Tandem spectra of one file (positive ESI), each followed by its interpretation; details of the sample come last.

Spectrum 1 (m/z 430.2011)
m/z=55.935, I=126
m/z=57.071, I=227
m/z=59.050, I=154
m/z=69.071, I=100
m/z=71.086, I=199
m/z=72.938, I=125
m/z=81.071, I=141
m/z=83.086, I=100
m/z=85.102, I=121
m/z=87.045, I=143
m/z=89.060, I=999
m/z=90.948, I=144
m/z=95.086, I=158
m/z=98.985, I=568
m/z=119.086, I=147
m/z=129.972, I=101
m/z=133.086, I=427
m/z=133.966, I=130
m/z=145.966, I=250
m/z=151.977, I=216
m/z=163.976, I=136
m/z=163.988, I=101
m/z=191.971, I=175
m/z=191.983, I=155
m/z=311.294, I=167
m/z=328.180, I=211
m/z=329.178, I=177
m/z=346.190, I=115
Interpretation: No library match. Formula: undetermined. Small ions: 119.086 C9H11+, 95.086 C7H11+, 89.060 C4H9O2+, 87.045 C4H7O2+, 85.102 C6H13+, 83.086 C6H11+, 81.071 C6H9+, 71.086 C5H11+, 69.071 C5H9+, 59.050 C3H7O+. Commonly read as 89.060 (polyethylene glycol unit), though other structures fit. Retention 2219 s.

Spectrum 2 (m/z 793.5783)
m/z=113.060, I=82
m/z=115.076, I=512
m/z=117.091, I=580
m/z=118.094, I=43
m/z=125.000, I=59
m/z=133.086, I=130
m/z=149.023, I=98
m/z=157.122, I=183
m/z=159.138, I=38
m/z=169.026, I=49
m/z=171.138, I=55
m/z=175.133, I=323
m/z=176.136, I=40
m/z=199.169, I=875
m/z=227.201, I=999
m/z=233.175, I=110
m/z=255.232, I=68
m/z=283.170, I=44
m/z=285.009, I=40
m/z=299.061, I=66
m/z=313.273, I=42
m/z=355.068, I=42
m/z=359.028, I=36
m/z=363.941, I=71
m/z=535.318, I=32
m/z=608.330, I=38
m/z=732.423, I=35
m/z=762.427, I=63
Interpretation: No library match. Formula: undetermined. Small ions: 117.091 C6H13O2+, 115.076 C6H11O2+, 113.060 C6H9O2+. Retention 2231 s.

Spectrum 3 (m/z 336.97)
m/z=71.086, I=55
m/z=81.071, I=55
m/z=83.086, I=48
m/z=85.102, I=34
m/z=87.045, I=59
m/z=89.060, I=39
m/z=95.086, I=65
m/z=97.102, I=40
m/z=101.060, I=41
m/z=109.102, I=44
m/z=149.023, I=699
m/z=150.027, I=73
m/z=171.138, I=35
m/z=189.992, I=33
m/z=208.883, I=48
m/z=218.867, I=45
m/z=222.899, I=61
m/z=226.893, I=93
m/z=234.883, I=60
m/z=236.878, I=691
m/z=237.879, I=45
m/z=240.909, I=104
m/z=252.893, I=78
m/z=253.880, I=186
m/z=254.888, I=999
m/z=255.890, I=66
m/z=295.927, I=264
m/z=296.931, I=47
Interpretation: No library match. Formula: undetermined. Small ions: 95.086 C7H11+, 87.045 C4H7O2+, 81.071 C6H9+, 71.086 C5H11+. Retention 2213 s.

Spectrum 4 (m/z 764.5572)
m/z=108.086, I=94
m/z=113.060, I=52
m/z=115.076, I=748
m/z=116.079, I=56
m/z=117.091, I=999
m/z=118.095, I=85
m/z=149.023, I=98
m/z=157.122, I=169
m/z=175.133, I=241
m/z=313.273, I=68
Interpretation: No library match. Formula: undetermined. Small ions: 117.091 C6H13O2+, 115.076 C6H11O2+, 113.060 C6H9O2+. Retention 2219 s.

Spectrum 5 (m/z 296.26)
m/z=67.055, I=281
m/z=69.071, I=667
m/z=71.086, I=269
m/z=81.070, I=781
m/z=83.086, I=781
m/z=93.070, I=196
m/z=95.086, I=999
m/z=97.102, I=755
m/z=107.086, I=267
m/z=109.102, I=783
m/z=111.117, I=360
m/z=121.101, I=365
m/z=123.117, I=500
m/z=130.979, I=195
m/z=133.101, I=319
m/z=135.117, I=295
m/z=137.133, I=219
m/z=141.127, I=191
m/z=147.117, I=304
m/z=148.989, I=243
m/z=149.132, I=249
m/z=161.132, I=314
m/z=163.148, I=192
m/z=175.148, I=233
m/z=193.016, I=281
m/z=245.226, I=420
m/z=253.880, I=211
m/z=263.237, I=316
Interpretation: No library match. Formula: undetermined. Small ions: 135.117 C10H15+, 123.117 C9H15+, 121.101 C9H13+, 111.117 C8H15+, 109.102 C8H13+, 107.086 C8H11+, 97.102 C7H13+, 95.086 C7H11+, 93.070 C7H9+, 83.086 C6H11+, 81.070 C6H9+, 71.086 C5H11+, 69.071 C5H9+, 67.055 C5H7+. Retention 2225 s.

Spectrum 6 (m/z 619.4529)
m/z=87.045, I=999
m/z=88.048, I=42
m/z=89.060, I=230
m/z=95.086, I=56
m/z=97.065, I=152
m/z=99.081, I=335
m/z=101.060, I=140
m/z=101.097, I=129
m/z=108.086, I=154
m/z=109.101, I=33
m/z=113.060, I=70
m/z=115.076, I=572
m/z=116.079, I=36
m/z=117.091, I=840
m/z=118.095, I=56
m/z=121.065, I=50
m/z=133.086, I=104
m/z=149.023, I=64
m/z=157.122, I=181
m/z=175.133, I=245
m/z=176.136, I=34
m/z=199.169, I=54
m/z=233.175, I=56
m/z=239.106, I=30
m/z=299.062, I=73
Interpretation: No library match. Formula: undetermined. Small ions: 117.091 C6H13O2+, 115.076 C6H11O2+, 113.060 C6H9O2+, 101.097 C6H13O+, 101.060 C5H9O2+, 99.081 C6H11O+, 97.065 C6H9O+, 95.086 C7H11+, 89.060 C4H9O2+, 87.045 C4H7O2+. Commonly read as 89.060 (polyethylene glycol unit), though other structures fit. Retention 2228 s.

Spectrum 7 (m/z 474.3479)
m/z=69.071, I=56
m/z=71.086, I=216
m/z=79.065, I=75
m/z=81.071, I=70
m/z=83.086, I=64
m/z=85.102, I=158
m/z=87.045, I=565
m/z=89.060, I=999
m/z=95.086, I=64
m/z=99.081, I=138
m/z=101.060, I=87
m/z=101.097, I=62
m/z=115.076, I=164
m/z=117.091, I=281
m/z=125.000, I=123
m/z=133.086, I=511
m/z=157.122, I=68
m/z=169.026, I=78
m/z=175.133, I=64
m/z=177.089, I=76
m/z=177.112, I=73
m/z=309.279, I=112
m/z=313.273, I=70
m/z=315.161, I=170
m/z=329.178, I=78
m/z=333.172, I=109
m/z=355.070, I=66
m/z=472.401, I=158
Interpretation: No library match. Formula: undetermined. Small ions: 117.091 C6H13O2+, 115.076 C6H11O2+, 101.097 C6H13O+, 101.060 C5H9O2+, 99.081 C6H11O+, 95.086 C7H11+, 89.060 C4H9O2+, 87.045 C4H7O2+, 85.102 C6H13+, 83.086 C6H11+, 81.071 C6H9+, 71.086 C5H11+, 69.071 C5H9+. Commonly read as 89.060 (polyethylene glycol unit), though other structures fit. Retention 2225 s.

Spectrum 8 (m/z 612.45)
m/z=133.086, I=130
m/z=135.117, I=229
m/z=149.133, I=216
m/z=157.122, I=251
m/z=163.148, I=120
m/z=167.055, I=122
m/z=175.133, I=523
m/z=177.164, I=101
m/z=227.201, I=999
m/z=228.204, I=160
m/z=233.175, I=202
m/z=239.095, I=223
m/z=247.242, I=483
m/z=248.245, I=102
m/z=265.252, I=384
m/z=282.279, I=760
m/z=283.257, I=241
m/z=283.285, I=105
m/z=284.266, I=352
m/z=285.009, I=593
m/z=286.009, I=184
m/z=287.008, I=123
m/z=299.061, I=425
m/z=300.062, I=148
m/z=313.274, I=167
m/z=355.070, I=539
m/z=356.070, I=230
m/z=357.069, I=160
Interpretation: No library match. Formula: undetermined. Small ions: 135.117 C10H15+. Retention 2223 s.

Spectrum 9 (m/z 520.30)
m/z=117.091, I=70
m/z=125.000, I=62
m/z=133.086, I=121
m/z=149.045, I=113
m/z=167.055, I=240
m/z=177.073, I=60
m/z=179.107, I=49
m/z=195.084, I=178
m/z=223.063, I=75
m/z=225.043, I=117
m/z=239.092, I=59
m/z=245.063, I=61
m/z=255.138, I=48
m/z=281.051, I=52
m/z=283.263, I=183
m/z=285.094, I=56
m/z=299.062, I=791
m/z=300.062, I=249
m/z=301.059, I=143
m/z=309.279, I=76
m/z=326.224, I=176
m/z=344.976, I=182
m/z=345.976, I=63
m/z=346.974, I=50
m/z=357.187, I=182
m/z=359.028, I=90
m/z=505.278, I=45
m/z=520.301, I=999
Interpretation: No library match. Formula: undetermined. Small ions: 117.091 C6H13O2+. Retention 2220 s.

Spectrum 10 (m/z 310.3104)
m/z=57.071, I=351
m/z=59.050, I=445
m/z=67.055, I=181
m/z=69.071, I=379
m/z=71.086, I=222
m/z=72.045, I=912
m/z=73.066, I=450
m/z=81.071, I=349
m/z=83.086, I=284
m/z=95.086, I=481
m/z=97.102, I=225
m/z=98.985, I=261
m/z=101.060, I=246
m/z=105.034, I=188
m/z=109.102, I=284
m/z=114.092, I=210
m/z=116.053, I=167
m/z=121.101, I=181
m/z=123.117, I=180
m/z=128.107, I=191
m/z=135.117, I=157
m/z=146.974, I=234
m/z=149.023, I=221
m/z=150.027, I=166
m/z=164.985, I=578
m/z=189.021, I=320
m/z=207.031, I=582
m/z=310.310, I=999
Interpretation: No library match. Formula: undetermined. Small ions: 128.107 C7H14NO+, 123.117 C9H15+, 114.092 C6H12NO+, 109.102 C8H13+, 101.060 C5H9O2+, 97.102 C7H13+, 95.086 C7H11+, 83.086 C6H11+, 81.071 C6H9+, 73.066 C4H9O+, 72.045 C3H6NO+, 71.086 C5H11+, 69.071 C5H9+, 67.055 C5H7+, 59.050 C3H7O+. Retention 2211 s.

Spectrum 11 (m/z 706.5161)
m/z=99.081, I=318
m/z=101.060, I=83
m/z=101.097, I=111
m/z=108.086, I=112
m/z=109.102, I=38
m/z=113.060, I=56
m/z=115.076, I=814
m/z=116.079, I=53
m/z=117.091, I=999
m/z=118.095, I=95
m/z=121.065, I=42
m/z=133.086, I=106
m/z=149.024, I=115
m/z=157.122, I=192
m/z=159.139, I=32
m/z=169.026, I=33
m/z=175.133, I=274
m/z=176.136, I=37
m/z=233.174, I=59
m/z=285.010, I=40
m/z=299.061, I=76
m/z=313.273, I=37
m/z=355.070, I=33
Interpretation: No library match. Formula: undetermined. Small ions: 117.091 C6H13O2+, 115.076 C6H11O2+, 113.060 C6H9O2+, 101.097 C6H13O+, 101.060 C5H9O2+, 99.081 C6H11O+. Retention 2217 s.

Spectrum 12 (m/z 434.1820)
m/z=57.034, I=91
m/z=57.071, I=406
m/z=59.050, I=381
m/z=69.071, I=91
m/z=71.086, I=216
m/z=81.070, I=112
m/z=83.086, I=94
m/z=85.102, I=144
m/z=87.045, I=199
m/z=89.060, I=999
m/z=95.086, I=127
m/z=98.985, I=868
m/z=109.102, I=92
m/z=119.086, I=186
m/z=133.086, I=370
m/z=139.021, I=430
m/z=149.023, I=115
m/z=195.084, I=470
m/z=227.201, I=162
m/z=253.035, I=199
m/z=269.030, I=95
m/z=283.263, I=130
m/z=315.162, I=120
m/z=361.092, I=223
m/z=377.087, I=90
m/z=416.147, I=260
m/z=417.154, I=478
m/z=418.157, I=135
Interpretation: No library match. Formula: undetermined. Small ions: 119.086 C9H11+, 109.102 C8H13+, 95.086 C7H11+, 89.060 C4H9O2+, 87.045 C4H7O2+, 85.102 C6H13+, 83.086 C6H11+, 81.070 C6H9+, 71.086 C5H11+, 69.071 C5H9+, 59.050 C3H7O+. Commonly read as 89.060 (polyethylene glycol unit), though other structures fit. Retention 2211 s.

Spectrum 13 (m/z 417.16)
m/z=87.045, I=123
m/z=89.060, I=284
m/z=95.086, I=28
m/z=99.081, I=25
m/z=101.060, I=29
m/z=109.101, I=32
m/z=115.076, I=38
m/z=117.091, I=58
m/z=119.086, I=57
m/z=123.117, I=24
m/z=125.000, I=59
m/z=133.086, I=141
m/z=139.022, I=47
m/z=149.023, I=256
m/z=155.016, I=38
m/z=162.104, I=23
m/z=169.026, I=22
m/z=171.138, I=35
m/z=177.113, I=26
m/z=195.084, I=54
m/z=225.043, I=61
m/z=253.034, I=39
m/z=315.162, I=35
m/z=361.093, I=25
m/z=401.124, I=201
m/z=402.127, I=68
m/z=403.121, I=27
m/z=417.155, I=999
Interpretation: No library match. Formula: undetermined. Small ions: 119.086 C9H11+, 117.091 C6H13O2+, 115.076 C6H11O2+, 109.101 C8H13+, 101.060 C5H9O2+, 99.081 C6H11O+, 95.086 C7H11+, 89.060 C4H9O2+, 87.045 C4H7O2+. Commonly read as 89.060 (polyethylene glycol unit), though other structures fit. Retention 2223 s.

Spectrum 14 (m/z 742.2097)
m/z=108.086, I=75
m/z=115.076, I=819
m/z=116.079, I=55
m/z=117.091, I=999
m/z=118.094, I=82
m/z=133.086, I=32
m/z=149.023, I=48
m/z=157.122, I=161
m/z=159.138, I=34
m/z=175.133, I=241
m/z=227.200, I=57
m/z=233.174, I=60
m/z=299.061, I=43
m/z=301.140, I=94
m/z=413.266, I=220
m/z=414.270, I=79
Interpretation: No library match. Formula: undetermined. Small ions: 117.091 C6H13O2+, 115.076 C6H11O2+. Retention 2216 s.

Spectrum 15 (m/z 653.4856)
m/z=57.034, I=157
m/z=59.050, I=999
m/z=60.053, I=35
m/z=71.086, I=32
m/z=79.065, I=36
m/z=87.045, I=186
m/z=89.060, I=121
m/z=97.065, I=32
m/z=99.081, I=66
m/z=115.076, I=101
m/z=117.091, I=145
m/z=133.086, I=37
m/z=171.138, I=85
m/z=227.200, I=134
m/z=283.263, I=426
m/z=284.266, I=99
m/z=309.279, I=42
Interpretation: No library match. Formula: undetermined. Small ions: 117.091 C6H13O2+, 115.076 C6H11O2+, 99.081 C6H11O+, 89.060 C4H9O2+, 87.045 C4H7O2+, 59.050 C3H7O+. Retention 2213 s.

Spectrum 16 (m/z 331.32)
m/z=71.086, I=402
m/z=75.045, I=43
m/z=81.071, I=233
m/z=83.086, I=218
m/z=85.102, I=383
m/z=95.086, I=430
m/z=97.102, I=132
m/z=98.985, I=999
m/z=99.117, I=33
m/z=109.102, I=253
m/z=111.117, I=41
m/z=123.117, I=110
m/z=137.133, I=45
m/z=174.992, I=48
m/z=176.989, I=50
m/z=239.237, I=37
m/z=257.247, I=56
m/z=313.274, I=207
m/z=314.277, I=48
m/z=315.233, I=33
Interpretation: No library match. Formula: undetermined. Small ions: 123.117 C9H15+, 109.102 C8H13+, 97.102 C7H13+, 95.086 C7H11+, 85.102 C6H13+, 83.086 C6H11+, 81.071 C6H9+, 71.086 C5H11+. Retention 2229 s.

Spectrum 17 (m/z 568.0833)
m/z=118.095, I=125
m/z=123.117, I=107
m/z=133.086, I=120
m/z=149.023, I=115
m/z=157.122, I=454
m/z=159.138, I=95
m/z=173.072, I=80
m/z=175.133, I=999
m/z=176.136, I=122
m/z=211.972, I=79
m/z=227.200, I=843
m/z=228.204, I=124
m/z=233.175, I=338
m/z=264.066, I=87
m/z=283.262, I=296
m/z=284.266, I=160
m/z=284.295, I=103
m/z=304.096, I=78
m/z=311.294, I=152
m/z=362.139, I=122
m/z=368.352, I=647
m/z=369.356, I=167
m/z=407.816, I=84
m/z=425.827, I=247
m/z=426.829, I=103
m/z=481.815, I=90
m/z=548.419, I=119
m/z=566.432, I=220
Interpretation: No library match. Formula: undetermined. Small ions: 123.117 C9H15+. Retention 2213 s.

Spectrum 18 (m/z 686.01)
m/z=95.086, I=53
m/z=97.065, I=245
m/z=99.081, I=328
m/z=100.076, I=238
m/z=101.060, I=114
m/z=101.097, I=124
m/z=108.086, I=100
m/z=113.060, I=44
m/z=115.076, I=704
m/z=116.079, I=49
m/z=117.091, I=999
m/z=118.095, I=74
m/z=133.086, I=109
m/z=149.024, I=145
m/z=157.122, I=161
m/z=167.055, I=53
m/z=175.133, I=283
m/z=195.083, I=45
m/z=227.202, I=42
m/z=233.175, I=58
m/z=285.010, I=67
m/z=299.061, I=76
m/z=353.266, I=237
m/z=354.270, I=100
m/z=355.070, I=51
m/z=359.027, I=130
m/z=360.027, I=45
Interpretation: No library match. Formula: undetermined. Small ions: 117.091 C6H13O2+, 115.076 C6H11O2+, 101.097 C6H13O+, 101.060 C5H9O2+, 100.076 C5H10NO+, 99.081 C6H11O+, 97.065 C6H9O+, 95.086 C7H11+. Retention 2214 s.

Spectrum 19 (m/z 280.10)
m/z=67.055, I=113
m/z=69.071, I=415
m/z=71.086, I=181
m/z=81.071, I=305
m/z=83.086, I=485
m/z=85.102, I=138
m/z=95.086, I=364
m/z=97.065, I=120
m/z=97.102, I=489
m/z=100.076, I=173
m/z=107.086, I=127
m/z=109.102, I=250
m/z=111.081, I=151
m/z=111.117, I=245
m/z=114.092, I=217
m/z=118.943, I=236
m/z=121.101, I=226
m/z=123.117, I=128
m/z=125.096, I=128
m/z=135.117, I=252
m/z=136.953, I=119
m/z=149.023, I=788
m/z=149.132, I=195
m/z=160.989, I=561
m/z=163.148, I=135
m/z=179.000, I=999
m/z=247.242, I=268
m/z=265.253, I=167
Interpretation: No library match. Formula: undetermined. Small ions: 135.117 C10H15+, 125.096 C8H13O+, 123.117 C9H15+, 121.101 C9H13+, 114.092 C6H12NO+, 111.117 C8H15+, 111.081 C7H11O+, 109.102 C8H13+, 107.086 C8H11+, 100.076 C5H10NO+, 97.102 C7H13+, 97.065 C6H9O+, 95.086 C7H11+, 85.102 C6H13+, 83.086 C6H11+, 81.071 C6H9+, 71.086 C5H11+, 69.071 C5H9+, 67.055 C5H7+. Retention 2218 s.

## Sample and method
Organism: Theonella swinhoei
Instrument: Q Exactive
Study design: Extracts of whole Theonella swinhoei (yellow chemotype) sponge were compared with two Entotheonella-enriched cell fractions obtained by differential centrifugation. The aim is to link the sponge's polyketides and modified peptides to the Entotheonella symbiont.
Sample: material: whole sponge; strain: yellow chemotype
Data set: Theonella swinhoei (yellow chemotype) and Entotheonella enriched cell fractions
